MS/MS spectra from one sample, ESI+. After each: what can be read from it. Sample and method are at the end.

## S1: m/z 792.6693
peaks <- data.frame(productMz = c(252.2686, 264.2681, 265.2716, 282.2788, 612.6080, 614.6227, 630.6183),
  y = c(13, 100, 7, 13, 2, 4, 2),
  label = c("C17H34N+", "C18H34N+", NA, "C18H36NO+", NA, "C42H80NO+", NA))
Result: Likely the lipid HexCer 42:2;O2 (C48H91NO8, [M+H-H2O]+). Retention time: 23.5 min.

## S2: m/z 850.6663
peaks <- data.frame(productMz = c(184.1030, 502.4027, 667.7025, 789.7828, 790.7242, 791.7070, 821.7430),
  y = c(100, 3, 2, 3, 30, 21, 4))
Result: Ion formula probably C50H93NO7P+. A better scan would help confirm this. Retention time: 23.1 min.

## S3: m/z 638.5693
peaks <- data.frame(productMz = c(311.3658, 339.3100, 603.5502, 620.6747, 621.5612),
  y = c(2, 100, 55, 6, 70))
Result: Ion formula probably C39H76NO5+. A better scan would help confirm this. Some main peaks are unassigned, so the spectrum may be mixed. Retention time: 23.4 min.

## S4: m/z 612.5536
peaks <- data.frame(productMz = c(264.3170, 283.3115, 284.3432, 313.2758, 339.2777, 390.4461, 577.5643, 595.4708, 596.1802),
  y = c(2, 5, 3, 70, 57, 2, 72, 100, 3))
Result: Ion formula C37H74NO5+; adduct and structure open. Retention time: 23.4 min.

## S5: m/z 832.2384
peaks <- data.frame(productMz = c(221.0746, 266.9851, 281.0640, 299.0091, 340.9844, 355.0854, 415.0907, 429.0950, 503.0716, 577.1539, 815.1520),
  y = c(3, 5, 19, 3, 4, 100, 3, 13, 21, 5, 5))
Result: Likely siloxane background ion. A better scan would help confirm this. Retention time: 23.6 min.

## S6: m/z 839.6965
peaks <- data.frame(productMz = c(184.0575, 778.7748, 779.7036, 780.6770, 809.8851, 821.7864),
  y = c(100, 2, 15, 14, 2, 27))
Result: Ion formula probably C49H96N2O6P+. A better scan would help confirm this. Some main peaks are unassigned, so the spectrum may be mixed. Retention time: 23.3 min.

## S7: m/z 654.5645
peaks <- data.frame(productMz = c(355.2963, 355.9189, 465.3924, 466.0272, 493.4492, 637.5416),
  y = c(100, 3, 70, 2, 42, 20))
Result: Ion formula C39H76NO6+; adduct and structure open. Retention time: 23.6 min.

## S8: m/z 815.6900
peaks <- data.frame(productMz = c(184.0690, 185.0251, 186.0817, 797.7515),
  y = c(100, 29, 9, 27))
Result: Ion formula probably C47H94N2O6P+. The selected precursor is its M+2 isotope peak. Retention time: 23.5 min.

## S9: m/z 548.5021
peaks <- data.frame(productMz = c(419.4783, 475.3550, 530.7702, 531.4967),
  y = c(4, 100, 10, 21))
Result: Ion formula C35H66NO3+; adduct and structure open. A better scan would help confirm this. Some main peaks are unassigned, so the spectrum may be mixed. Retention time: 23.5 min.

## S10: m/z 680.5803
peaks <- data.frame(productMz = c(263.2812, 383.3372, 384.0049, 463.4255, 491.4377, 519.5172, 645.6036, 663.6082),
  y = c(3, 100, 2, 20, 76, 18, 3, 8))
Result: Ion formula C41H78NO6+; adduct and structure open. A better scan would help confirm this. Retention time: 23.7 min.

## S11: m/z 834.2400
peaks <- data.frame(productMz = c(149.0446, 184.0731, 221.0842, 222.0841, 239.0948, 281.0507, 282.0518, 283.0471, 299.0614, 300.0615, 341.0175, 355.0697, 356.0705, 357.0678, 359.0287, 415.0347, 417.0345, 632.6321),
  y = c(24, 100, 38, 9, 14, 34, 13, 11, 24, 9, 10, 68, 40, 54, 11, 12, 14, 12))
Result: Fragments with one fitting formula: 149.0446 C5H9O5+. Retention time: 23.6 min.

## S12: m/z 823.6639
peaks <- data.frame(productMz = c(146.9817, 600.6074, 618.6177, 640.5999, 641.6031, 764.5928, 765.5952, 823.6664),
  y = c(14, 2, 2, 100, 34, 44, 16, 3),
  label = c("C2H5NaO4P+", NA, NA, NA, NA, "C43H84NNaO6P+", NA, "precursor"))
Result: Ion C46H93N2NaO6P+, likely [M+Na]+ of C46H93N2O6P; structure open. Retention time: 23.8 min.

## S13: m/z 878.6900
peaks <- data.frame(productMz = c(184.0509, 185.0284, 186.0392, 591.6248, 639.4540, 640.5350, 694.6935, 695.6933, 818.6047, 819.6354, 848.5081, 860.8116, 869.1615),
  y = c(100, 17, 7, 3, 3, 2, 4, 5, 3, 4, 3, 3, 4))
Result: Ion formula probably C52H95NO7P+. The selected precursor is its M+2 isotope peak. Retention time: 23.1 min.

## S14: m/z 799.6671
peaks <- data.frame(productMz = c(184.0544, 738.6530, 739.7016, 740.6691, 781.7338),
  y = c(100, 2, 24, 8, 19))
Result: Ion formula probably C46H92N2O6P+. A better scan would help confirm this. Some main peaks are unassigned, so the spectrum may be mixed. Retention time: 23.1 min.

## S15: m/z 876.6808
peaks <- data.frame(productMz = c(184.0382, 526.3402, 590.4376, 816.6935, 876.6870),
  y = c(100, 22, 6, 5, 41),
  label = c("C11H6NO2+", "C29H51O6P+•", NA, NA, "precursor"))
Result: Likely the lipid PC O-44:6 (C52H94NO7P, [M+H]+). A better scan would help confirm this. Retention time: 23.8 min.

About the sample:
Sample origin: Homo sapiens
Acquired on: LTQ Velos ETD
This injection: method: LC-MS/MS lipidomics, positive mode; material: blood plasma
Title: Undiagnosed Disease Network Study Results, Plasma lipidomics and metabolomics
